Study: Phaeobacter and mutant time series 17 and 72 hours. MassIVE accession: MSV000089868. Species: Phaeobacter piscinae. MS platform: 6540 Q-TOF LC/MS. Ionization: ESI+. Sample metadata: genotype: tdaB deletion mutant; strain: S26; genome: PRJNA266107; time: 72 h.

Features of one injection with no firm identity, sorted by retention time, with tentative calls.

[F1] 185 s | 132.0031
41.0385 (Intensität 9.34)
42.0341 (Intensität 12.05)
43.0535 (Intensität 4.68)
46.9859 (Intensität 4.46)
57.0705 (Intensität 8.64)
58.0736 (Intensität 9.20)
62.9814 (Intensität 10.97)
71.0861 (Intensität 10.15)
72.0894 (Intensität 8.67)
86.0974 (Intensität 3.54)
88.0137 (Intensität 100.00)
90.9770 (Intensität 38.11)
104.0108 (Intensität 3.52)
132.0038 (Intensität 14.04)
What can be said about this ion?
Likely salt cluster ion: C3H4NO2Na2+. A better scan would help confirm this.

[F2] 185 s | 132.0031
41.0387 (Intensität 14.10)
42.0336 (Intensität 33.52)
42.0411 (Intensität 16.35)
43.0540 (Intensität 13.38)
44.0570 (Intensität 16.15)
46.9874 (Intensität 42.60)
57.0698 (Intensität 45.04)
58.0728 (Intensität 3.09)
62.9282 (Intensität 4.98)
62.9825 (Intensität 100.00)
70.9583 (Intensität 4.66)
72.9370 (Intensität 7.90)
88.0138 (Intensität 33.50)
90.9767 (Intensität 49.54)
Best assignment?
Likely salt cluster ion: C3H4NO2Na2+. A better scan would help confirm this.

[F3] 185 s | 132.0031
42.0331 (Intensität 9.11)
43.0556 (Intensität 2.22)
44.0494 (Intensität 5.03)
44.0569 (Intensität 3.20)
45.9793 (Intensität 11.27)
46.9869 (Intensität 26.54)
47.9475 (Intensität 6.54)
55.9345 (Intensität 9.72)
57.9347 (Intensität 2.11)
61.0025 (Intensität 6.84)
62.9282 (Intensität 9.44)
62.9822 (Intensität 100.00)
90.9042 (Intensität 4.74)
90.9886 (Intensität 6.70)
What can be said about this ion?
Likely inorganic or metal-containing ion.
